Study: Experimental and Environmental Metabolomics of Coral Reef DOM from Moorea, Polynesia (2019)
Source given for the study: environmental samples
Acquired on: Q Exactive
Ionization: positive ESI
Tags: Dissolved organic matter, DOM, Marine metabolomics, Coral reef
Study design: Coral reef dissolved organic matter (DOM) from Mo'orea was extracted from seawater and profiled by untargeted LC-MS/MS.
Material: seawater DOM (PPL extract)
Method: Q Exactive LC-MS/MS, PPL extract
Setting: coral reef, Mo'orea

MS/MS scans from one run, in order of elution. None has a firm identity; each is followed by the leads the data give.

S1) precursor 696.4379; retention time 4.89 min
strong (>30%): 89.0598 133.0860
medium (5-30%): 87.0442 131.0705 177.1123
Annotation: [M+NH4]+ of C30H62O16, probably HO-PEG15-OH, OCCOCCOCCOCCOCCOCCOCCOCCOCCOCCOCCOCCOCCOCCOCCO. Likely class: Organooxygen compounds.
Ranked candidates for C30H62O16 [M+NH4]+: HO-PEG15-OH, OCCOCCOCCOCCOCCOCCOCCOCCOCCOCCOCCOCCOCCOCCOCCO: 0.89; something else: 0.11

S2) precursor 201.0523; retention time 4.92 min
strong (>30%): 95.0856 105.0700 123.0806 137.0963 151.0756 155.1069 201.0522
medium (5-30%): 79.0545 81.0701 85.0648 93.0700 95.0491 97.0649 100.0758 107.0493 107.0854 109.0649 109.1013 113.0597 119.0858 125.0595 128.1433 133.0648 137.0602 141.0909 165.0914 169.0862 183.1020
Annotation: Low-mass fragments fit 113.0597 C6H9O2+, 107.0493 C7H7O+, 105.0700 C8H9+, 81.0701 C6H9+, 79.0545 C6H7+. Formula: undetermined. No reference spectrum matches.

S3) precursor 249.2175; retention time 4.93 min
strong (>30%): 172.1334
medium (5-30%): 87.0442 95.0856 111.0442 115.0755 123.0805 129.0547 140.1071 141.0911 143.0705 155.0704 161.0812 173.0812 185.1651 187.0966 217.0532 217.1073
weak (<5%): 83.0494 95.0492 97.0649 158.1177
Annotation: Candidate ion formulas, none certain: C12H29N2O3+ (score 0.23, explains 58%). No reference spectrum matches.

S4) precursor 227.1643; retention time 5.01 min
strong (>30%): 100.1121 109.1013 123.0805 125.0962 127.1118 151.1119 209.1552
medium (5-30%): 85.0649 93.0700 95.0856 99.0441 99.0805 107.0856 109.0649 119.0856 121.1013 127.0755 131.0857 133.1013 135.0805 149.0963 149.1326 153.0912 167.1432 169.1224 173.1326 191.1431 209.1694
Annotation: Precursor loses 2 H2O to 191.1431, 3 H2O to 173.1326, C2H4O2 to 167.1432. Ion C13H23O3+, likely [M+H]+ of C13H22O3; structure open.
Ranked candidates for C13H22O3 [M+H]+: 6,6-dimethyl-2,5,10-undecanetrione, CC(=O)CCCC(C)(C)C(=O)CCC(C)=O: 0.19; something else: 0.81

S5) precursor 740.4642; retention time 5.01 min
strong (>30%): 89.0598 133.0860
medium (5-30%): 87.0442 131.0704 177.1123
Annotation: [M+NH4]+ of C32H66O17, probably HO-PEG16-OH, OCCOCCOCCOCCOCCOCCOCCOCCOCCOCCOCCOCCOCCOCCOCCOCCO.
Ranked candidates for C32H66O17 [M+NH4]+: HO-PEG16-OH, OCCOCCOCCOCCOCCOCCOCCOCCOCCOCCOCCOCCOCCOCCOCCOCCO: 0.84; something else: 0.16

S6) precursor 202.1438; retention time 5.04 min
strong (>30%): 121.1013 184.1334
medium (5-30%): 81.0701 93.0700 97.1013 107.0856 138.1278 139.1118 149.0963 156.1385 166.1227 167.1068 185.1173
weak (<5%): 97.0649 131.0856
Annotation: Precursor loses H2O to 184.1334, H2O + NH3 to 167.1068, CH2O2 to 156.1385, CH2O2 + H2O to 138.1278. [M+H]+ of C10H19NO3; best candidate, uncertain: 10-amino-10-oxodecanoic acid, NC(=O)CCCCCCCCC(=O)O. Likely class: Fatty Acyls.
Ranked candidates for C10H19NO3 [M+H]+: 10-amino-10-oxodecanoic acid, NC(=O)CCCCCCCCC(=O)O: 0.62; 8-amino-3,6-dimethyl-8-oxooctanoic acid, CC(CCC(C)CC(=O)O)CC(N)=O: 0.08; something else: 0.30

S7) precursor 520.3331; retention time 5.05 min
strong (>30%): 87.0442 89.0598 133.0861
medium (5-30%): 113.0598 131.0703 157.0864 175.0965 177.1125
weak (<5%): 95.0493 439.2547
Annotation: [M+NH4]+ of C22H46O12, probably undecaethylene glycol, OCCOCCOCCOCCOCCOCCOCCOCCOCCOCCOCCO. Likely class: Organooxygen compounds.
Ranked candidates for C22H46O12 [M+NH4]+: undecaethylene glycol, OCCOCCOCCOCCOCCOCCOCCOCCOCCOCCOCCO: 0.71; something else: 0.29

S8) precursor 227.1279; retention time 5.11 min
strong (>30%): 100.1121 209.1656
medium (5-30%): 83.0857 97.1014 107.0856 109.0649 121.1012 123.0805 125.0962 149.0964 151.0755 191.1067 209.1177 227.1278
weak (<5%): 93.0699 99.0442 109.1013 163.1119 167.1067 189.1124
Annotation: Ion C12H19O4+, likely [M+H]+ of C12H18O4; structure open. Much of the strong signal is not assigned to this ion.

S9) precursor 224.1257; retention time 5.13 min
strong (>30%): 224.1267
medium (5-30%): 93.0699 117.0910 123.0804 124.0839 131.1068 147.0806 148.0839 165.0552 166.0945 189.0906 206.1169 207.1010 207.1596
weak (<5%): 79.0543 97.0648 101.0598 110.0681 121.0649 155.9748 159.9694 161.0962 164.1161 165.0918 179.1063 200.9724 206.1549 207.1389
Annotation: The ion is C10H19NNaO3+. Another ion of the same compound would help confirm this.

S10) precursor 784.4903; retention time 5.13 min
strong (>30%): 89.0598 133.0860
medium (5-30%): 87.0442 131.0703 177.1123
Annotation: [M+NH4]+ of C34H70O18, probably HO-PEG17-OH, OCCOCCOCCOCCOCCOCCOCCOCCOCCOCCOCCOCCOCCOCCOCCOCCOCCO. Likely class: Organooxygen compounds.
Ranked candidates for C34H70O18 [M+NH4]+: HO-PEG17-OH, OCCOCCOCCOCCOCCOCCOCCOCCOCCOCCOCCOCCOCCOCCOCCOCCOCCO: 0.87; something else: 0.13

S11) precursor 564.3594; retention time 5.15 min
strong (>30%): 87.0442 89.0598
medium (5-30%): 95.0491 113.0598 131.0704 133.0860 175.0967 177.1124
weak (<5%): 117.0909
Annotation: [M+NH4]+ of C24H50O13, probably dodecaethylene glycol, OCCOCCOCCOCCOCCOCCOCCOCCOCCOCCOCCOCCO.
Ranked candidates for C24H50O13 [M+NH4]+: dodecaethylene glycol, OCCOCCOCCOCCOCCOCCOCCOCCOCCOCCOCCOCCO: 0.86; something else: 0.14

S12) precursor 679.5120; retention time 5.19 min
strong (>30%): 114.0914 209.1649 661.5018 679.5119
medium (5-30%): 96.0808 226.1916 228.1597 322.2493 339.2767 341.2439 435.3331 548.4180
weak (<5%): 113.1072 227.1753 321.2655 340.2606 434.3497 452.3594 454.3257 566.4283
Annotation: Precursor loses H2O to 661.5018. Tentative composition C36H67N6O6+.

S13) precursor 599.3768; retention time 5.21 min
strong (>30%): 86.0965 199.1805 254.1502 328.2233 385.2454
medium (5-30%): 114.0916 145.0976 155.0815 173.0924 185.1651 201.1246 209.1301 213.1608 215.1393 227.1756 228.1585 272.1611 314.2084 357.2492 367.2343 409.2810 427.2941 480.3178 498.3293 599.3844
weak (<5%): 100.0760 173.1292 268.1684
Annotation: Ion C28H51N6O8+, likely [M+H]+ of C28H50N6O8; structure open.

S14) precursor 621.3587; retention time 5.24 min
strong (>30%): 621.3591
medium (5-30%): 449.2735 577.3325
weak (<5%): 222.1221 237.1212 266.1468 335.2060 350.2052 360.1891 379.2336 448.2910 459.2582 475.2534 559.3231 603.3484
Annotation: Precursor loses H2O to 603.3484. Ion C28H50N6NaO8+, likely [M+Na]+ of C28H50N6O8; structure open.

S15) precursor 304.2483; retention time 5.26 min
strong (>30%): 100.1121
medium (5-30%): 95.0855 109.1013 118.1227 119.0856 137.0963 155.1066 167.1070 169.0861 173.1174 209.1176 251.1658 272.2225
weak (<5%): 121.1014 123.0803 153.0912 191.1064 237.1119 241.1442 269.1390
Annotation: Precursor loses CH4O to 272.2225. Tentative composition C16H34NO4+.

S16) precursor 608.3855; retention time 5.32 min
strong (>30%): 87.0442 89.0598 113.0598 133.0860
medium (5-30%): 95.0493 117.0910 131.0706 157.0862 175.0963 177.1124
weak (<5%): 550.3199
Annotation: [M+NH4]+ of C26H54O14, probably HO-PEG13-OH, OCCOCCOCCOCCOCCOCCOCCOCCOCCOCCOCCOCCOCCO.
Ranked candidates for C26H54O14 [M+NH4]+: HO-PEG13-OH, OCCOCCOCCOCCOCCOCCOCCOCCOCCOCCOCCOCCOCCO: 0.79; something else: 0.21

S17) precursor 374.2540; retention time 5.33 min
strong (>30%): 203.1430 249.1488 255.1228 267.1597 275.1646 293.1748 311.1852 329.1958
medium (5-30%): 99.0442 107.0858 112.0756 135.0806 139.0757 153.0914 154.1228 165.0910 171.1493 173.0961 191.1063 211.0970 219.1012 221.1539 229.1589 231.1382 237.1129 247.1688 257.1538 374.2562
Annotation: Reads as calcium adduct ion (CaC14H39N4O3Na+).

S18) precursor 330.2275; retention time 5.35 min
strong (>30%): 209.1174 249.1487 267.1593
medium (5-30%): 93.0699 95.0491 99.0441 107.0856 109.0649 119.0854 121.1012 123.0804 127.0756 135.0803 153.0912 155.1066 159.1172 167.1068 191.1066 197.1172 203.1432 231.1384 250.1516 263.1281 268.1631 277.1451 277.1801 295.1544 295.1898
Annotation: [M+NH4]+ of C17H28O5; a weak lead is Arteether, CCOC1OC2OC3(C)CCC4C(C)CCC(C1C)C24OO3 or something close to it.
Ranked candidates for C17H28O5 [M+NH4]+: Arteether, CCOC1OC2OC3(C)CCC4C(C)CCC(C1C)C24OO3: 0.19; something else: 0.81

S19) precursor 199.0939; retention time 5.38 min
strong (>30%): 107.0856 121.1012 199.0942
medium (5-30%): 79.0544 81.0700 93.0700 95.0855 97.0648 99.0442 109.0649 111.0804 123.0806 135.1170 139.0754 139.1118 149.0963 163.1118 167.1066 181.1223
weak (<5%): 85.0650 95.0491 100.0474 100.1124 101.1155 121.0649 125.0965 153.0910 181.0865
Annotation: Tentative composition C8H16NaO4+.
